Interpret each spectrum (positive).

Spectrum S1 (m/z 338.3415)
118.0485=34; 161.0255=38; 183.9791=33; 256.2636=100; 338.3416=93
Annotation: Tentative composition C22H44NO+. tR 23.3 min. Collision energy 30.

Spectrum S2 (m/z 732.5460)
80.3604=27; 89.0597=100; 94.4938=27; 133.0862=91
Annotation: Ion C36H78NO13+, likely [M+NH4]+ of C36H74O13; structure open. Estimated probability 0.72. tR 23.3 min. Collision energy 30.
Annotated peaks: 133.0862 C6H13O3+ | 89.0597 C4H9O2+

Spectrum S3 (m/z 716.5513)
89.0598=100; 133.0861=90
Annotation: Ion C36H78NO12+, likely [M+NH4]+ of C36H74O12; structure open. Estimated probability 0.70. tR 23.3 min. Collision energy 30.
Annotated peaks: 133.0861 C6H13O3+ | 89.0598 C4H9O2+

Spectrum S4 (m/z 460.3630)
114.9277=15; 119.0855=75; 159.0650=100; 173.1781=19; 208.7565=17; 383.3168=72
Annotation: Tentative composition C25H50NO6+. tR 23.3 min. Collision energy 30.
Annotated peaks: 159.0650 C7H11O4+ | 119.0855 C9H11+

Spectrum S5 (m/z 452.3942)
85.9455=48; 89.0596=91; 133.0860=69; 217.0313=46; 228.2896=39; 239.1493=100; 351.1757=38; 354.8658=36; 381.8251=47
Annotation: Ion C24H54NO6+, likely [M+NH4]+ of C24H50O6; structure open. Estimated probability 0.74. tR 23.4 min. Collision energy 30.
Annotated peaks: 239.1493 C10H23O6+
Structure candidates for C24H50O6 [M+NH4]+, most likely first: CCCCCCCCCCCCCCOCCOCCOCCOCCOCCO (0.32) | something else (0.68)

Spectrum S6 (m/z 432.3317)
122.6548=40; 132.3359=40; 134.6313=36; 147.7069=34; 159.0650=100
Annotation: Tentative composition C23H46NO6+. This scan alone may not settle the call. Much of the strong signal is not assigned to this ion. tR 23.4 min. Collision energy 30.

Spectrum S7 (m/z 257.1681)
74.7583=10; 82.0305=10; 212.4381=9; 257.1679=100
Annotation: Tentative composition C13H25N2OS+. This scan alone may not settle the call. tR 23.4 min. Collision energy 30.

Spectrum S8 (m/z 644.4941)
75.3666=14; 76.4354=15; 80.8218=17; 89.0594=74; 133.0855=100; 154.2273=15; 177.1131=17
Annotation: Ion C32H70NO11+, likely [M+NH4]+ of C32H66O11; structure open. Class: Organooxygen compounds. Estimated probability 0.88. tR 23.4 min. Collision energy 30.
Annotated peaks: 133.0855 C6H13O3+ | 89.0594 C4H9O2+
Structure candidates for C32H66O11 [M+NH4]+, most likely first: CCCCCCCCCCCCOCCOCCOCCOCCOCCOCCOCCOCCOCCOCCO (0.37) | CC(C)CC(C)CC(CC(C)C)OCCOCCOCCOCCOCCOCCOCCOCCOCCOCCO (0.06) | CCCCCCCCCCC(C)OCCOCCOCCOCCOCCOCCOCCOCCOCCOCCO (in silico) (0.04) | something else (0.53)

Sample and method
Organism: Caenorhabditis elegans
Instrument: Thermo Orbitrap ID-X Tribrid
Study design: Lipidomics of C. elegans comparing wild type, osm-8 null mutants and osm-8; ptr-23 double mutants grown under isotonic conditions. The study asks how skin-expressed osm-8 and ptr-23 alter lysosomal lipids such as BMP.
Method: positive mode lipidomics, C18
Medium: NGM plates with OP50, 51 mM NaCl
Genotype: wild type
Material: whole worms (day 1 adults)
Time: day 1 adult
Study: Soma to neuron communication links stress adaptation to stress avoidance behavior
